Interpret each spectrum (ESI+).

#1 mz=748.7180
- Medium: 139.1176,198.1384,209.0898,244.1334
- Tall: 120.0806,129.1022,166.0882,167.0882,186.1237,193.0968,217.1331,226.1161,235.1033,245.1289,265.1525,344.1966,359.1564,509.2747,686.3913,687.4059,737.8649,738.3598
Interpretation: No annotation. Elutes at 6.2 min.

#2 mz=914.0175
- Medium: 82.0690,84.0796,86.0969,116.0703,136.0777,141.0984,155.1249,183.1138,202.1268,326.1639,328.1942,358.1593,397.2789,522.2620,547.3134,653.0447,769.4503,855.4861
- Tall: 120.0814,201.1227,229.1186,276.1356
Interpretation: Small ions: 116.0703 C5H10NO2+, 86.0969 C5H12N+, 84.0796 C5H10N+. Elutes at 6.5 min.

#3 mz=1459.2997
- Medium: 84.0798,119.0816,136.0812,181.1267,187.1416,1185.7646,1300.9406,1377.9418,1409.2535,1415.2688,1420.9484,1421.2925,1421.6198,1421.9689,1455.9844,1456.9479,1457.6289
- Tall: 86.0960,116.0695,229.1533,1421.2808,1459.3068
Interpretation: Small ions: 116.0695 C5H10NO2+, 86.0960 C5H12N+, 84.0798 C5H10N+. Elutes at 6.6 min.

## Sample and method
Organism: Solanum tuberosum
MS platform: maXis Impact
Preparation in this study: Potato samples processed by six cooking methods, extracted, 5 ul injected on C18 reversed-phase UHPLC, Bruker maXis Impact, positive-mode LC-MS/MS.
Sample: method: C18 reversed-phase, positive polarity, maXis Impact; flesh color: White; strain: Atlantic; treatment: Microwaved; material: potato tuber
Project: Potato Metabolites - C18-LC-MS/MS - Positive Polarity
